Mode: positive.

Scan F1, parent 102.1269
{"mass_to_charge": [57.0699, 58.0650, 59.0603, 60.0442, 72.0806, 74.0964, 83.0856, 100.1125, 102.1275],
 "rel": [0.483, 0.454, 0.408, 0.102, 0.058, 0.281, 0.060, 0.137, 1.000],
 "ion": ["C4H9+ (C2H7N lost)", "C3H8N+ (C3H8 lost)", "", "", "C4H10N+ (C2H6 lost)", "C4H12N+ (C2H4 lost)", "", "", "C6H16N+ (precursor)"]}
Call: [M+H]+ of C6H15N; best candidate, uncertain: Triethylamine, CCN(CC)CC. Class: Organonitrogen compounds. Observed at 14.2 min.
Ranked candidates for C6H15N [M+H]+: Triethylamine, CCN(CC)CC (57%); N,N-dimethylbutylamine, CCCCN(C)C (4%); hexylamine, CCCCCCN (3%); not listed (36%)

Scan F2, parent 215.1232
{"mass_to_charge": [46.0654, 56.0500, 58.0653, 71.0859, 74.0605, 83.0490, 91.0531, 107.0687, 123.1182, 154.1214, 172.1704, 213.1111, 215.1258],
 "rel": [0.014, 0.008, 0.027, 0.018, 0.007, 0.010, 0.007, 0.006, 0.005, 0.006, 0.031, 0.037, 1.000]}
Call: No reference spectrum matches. No confident formula. By mass alone: 74.0605 C3H8NO+, 71.0859 C5H11+, 58.0653 C3H8N+, 56.0500 C3H6N+, 46.0654 C2H8N+. Observed at 14.2 min.

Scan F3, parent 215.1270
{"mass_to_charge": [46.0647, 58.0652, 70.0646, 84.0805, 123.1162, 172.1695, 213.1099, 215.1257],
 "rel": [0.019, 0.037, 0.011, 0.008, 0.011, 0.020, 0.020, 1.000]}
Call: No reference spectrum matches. No confident formula. By mass alone: 84.0805 C5H10N+, 70.0646 C4H8N+, 58.0652 C3H8N+, 46.0647 C2H8N+. Observed at 14.3 min.

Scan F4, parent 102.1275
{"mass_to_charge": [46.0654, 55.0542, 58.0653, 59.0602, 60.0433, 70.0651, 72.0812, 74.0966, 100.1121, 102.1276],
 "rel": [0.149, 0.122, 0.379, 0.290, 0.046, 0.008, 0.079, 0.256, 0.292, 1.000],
 "ion": ["C2H8N+ (C4H8 lost)", "C4H7+ (C2H9N lost)", "C3H8N+ (C3H8 lost)", "", "", "", "C4H10N+ (C2H6 lost)", "C4H12N+ (C2H4 lost)", "", "C6H16N+ (precursor)"]}
Call: Ion C6H16N+, likely [M+H]+ of C6H15N; structure open. Class: Organonitrogen compounds. Observed at 14.3 min.
Ranked candidates for C6H15N [M+H]+: Triethylamine, CCN(CC)CC (54%); not listed (46%)

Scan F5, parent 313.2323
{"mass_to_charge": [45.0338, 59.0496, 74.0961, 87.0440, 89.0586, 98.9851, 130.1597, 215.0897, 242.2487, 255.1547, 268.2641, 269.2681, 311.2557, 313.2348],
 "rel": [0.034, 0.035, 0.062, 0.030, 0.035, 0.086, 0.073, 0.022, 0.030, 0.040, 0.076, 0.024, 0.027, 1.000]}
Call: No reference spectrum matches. No confident formula. By mass alone: 130.1597 C8H20N+, 89.0586 C4H9O2+, 87.0440 C4H7O2+, 74.0961 C4H12N+, 59.0496 C3H7O+, 45.0338 C2H5O+. Observed at 14.3 min.

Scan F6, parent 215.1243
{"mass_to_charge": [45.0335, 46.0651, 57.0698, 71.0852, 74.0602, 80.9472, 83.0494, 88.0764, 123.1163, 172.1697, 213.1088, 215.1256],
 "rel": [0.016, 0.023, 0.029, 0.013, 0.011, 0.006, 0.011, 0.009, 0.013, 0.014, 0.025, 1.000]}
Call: Tentative composition C9H20NaO4+. Observed at 14.4 min.

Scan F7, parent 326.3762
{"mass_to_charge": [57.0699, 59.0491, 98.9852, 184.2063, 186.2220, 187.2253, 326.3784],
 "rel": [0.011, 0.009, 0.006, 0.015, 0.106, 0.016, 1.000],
 "ion": ["C4H9+", "", "", "C12H26N+", "C12H28N+", "", "C22H48N+ (precursor)"]}
Call: [M]+ of C22H48N; probably Didecyl-dimethylammonium, CCCCCCCCCC[N+](C)(C)CCCCCCCCCC or a near isomer. Class: Organonitrogen compounds. Observed at 14.4 min.
Ranked candidates for C22H48N [M]+: Didecyl-dimethylammonium, CCCCCCCCCC[N+](C)(C)CCCCCCCCCC (74%); not listed (26%)

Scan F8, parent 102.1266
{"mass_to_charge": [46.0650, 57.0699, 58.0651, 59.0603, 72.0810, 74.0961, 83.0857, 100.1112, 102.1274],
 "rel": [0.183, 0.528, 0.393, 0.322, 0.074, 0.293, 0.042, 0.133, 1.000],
 "ion": ["C2H8N+ (C4H8 lost)", "C4H9+ (C2H7N lost)", "C3H8N+ (C3H8 lost)", "", "C4H10N+ (C2H6 lost)", "C4H12N+ (C2H4 lost)", "", "", "C6H16N+ (precursor)"]}
Call: Ion C6H16N+, likely [M+H]+ of C6H15N; structure open. Class: Organonitrogen compounds. Observed at 14.5 min.
Ranked candidates for C6H15N [M+H]+: Triethylamine, CCN(CC)CC (22%); hexylamine, CCCCCCN (12%); N,N-dimethylbutylamine, CCCCN(C)C (12%); methanidyl(pentan-2-yl)azanium, [CH2-][NH2+]C(C)CCC (8%); not listed (46%)

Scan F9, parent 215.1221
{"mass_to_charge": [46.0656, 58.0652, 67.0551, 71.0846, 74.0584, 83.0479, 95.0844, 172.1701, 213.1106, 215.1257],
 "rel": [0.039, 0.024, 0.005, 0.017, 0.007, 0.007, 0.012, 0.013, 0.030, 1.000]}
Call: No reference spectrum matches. No confident formula. By mass alone: 71.0846 C5H11+, 67.0551 C5H7+, 58.0652 C3H8N+, 46.0656 C2H8N+. Observed at 14.5 min.

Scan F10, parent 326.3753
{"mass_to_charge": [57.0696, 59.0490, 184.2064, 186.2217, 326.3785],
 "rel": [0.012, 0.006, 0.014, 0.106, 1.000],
 "ion": ["C4H9+", "", "C12H26N+", "C12H28N+", "C22H48N+ (precursor)"]}
Call: Tentatively Didecyl-dimethylammonium, CCCCCCCCCC[N+](C)(C)CCCCCCCCCC or a related isomer (C22H48N, [M]+). Class: Organonitrogen compounds. Observed at 14.6 min.
Ranked candidates for C22H48N [M]+: Didecyl-dimethylammonium, CCCCCCCCCC[N+](C)(C)CCCCCCCCCC (58%); decyl-dimethyl-(8-methylnonyl)azanium, CCCCCCCCCC[N+](C)(C)CCCCCCCC(C)C (6%); not listed (36%)

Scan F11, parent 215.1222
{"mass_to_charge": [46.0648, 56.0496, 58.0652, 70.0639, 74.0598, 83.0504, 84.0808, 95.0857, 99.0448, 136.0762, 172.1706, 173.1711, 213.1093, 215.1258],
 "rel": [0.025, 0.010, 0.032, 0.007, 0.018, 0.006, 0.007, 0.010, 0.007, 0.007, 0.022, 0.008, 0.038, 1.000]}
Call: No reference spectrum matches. No confident formula. By mass alone: 95.0857 C7H11+, 84.0808 C5H10N+, 83.0504 C5H7O+, 74.0598 C3H8NO+, 58.0652 C3H8N+, 56.0496 C3H6N+, 46.0648 C2H8N+. Observed at 14.6 min.

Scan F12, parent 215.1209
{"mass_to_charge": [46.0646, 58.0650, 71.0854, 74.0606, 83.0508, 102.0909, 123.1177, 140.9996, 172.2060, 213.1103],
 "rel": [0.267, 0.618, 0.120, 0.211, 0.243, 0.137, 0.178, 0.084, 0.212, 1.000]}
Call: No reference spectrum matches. No confident formula. By mass alone: 123.1177 C9H15+, 74.0606 C3H8NO+, 71.0854 C5H11+, 58.0650 C3H8N+, 46.0646 C2H8N+. Observed at 14.7 min.

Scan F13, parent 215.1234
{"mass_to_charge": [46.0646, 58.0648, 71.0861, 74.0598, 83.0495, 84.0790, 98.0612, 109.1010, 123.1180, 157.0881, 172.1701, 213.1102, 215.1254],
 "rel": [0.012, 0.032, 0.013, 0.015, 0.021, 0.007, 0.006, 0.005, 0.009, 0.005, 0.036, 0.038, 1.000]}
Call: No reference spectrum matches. No confident formula. By mass alone: 123.1180 C9H15+, 98.0612 C5H8NO+, 71.0861 C5H11+, 46.0646 C2H8N+. Observed at 14.7 min.

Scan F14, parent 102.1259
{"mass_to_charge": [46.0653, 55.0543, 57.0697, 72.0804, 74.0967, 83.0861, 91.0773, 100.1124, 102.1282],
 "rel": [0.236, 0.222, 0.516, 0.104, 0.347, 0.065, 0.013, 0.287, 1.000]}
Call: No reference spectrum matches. No confident formula. Mass differences fit C2H7N to 57.0697. By mass alone: 72.0804 C4H10N+, 57.0697 C4H9+, 46.0653 C2H8N+. Observed at 14.8 min.

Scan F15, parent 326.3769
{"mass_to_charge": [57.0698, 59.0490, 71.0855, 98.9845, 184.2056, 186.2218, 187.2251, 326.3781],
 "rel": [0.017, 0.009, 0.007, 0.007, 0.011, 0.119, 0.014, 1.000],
 "ion": ["C4H9+", "", "C5H11+", "", "C12H26N+", "C12H28N+", "", "C22H48N+ (precursor)"]}
Call: [M]+ of C22H48N; probably Didecyl-dimethylammonium, CCCCCCCCCC[N+](C)(C)CCCCCCCCCC or a near isomer. Class: Organonitrogen compounds. Observed at 14.8 min.
Ranked candidates for C22H48N [M]+: Didecyl-dimethylammonium, CCCCCCCCCC[N+](C)(C)CCCCCCCCCC (74%); not listed (26%)

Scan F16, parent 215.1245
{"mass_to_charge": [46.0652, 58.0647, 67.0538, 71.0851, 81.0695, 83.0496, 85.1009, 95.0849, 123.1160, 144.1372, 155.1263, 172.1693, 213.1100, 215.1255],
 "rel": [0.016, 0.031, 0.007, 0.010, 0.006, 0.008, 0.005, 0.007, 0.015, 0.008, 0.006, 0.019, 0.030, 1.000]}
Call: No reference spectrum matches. No confident formula. By mass alone: 85.1009 C6H13+, 71.0851 C5H11+, 58.0647 C3H8N+, 46.0652 C2H8N+. Observed at 14.8 min.

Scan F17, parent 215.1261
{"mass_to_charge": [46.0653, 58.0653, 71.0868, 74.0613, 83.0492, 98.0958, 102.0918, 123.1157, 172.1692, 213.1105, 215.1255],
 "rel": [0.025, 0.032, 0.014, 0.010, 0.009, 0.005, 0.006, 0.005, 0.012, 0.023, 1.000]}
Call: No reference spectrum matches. No confident formula. By mass alone: 98.0958 C6H12N+, 71.0868 C5H11+, 58.0653 C3H8N+, 46.0653 C2H8N+. Observed at 15.1 min.

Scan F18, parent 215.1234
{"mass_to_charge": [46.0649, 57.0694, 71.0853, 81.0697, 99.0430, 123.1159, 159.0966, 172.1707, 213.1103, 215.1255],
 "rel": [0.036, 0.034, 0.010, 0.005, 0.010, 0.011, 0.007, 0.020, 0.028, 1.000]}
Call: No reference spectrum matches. No confident formula. By mass alone: 71.0853 C5H11+, 57.0694 C4H9+, 46.0649 C2H8N+. Observed at 15.2 min.

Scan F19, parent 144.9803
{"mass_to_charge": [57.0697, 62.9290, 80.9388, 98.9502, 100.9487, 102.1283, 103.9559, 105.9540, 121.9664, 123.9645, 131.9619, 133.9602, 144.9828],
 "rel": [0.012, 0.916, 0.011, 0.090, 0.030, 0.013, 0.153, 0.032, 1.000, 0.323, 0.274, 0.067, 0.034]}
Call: Likely inorganic or metal-containing ion. Observed at 15.3 min.

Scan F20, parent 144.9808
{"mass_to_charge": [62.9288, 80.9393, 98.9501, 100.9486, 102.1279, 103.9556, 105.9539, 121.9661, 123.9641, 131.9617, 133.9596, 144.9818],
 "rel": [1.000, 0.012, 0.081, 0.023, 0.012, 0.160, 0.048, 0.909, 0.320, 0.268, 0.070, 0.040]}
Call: Likely inorganic or metal-containing ion. Observed at 15.4 min.

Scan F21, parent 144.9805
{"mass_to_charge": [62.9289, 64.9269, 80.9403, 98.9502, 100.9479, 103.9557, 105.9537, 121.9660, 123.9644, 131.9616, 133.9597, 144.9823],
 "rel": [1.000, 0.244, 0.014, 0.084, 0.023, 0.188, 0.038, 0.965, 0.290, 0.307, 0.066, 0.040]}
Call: Likely inorganic or metal-containing ion. Observed at 15.5 min.

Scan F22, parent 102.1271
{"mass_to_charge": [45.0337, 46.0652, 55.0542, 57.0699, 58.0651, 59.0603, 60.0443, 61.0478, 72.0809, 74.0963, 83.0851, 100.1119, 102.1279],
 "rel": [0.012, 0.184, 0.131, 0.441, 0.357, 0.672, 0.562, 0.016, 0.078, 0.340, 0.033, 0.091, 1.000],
 "ion": ["", "C2H8N+ (C4H8 lost)", "C4H7+ (C2H9N lost)", "C4H9+ (C2H7N lost)", "C3H8N+ (C3H8 lost)", "", "", "", "C4H10N+ (C2H6 lost)", "C4H12N+ (C2H4 lost)", "", "", "C6H16N+ (precursor)"]}
Call: The ion is C6H16N+. Class: Organonitrogen compounds. May be an in-source fragment. Observed at 15.6 min.

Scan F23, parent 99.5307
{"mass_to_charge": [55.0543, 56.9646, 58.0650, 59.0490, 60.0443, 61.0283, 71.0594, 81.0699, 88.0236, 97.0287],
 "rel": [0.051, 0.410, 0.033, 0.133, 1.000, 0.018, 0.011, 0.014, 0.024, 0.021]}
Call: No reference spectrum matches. No confident formula. Observed at 15.7 min.

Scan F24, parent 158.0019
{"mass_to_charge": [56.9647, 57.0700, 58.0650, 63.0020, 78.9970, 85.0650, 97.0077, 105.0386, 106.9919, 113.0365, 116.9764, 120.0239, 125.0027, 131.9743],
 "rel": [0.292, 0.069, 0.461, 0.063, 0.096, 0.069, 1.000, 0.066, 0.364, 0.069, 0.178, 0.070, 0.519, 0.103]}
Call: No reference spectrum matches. No confident formula. Observed at 15.8 min.

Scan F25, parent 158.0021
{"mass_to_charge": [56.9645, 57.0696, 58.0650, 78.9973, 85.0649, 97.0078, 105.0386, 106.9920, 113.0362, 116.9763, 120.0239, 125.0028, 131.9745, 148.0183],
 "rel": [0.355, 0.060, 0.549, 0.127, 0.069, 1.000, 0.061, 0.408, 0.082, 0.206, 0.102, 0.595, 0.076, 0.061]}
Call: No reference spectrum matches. No confident formula. Observed at 15.8 min.

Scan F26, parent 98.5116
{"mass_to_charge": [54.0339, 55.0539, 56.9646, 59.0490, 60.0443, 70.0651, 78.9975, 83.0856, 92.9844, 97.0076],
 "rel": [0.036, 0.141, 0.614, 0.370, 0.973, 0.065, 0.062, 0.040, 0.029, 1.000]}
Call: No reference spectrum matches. No confident formula. Observed at 15.8 min.

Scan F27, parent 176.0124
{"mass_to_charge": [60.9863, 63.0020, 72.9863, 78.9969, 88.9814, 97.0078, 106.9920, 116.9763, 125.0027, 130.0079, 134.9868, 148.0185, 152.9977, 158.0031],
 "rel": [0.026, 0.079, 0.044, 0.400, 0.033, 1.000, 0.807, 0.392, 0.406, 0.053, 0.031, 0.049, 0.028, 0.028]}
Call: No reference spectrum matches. Candidate ion formulas, none certain: C4H6N3O3S+ (97% of fragment height). Top candidate: [M+H]+ of C4H5N3O3S. Under C4H6N3O3S+: assigned ions: 148.0185 C3H6N3O2S+, 130.0079 C3H4N3OS+, 116.9763 C2HN2O2S+. Observed at 15.9 min.

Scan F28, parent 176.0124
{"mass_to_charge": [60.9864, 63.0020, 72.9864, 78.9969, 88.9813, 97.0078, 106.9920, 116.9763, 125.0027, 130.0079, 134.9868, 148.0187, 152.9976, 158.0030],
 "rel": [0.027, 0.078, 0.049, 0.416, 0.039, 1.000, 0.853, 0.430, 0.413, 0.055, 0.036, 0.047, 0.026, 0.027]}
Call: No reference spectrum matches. Candidate ion formulas, none certain: C4H6N3O3S+ (94% of fragment height). Top candidate: [M+H]+ of C4H5N3O3S. Under C4H6N3O3S+: fragments: 148.0187 C3H6N3O2S+, 130.0079 C3H4N3OS+, 116.9763 C2HN2O2S+. Observed at 16.0 min.

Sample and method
Organism or sample type: Taonia atomaria
MS platform: LCMS-qTOF
Preparation in this study: Algal surface extracted for 5 s in methanol; analysed by LC-qTOF mass spectrometry.
Material: algal surface extract
Extract: methanol, 5 s surface dip
Dataset: Taonia atomaria EMPREINTES project
Keywords: Seaweed Surface Metabolomics
Repository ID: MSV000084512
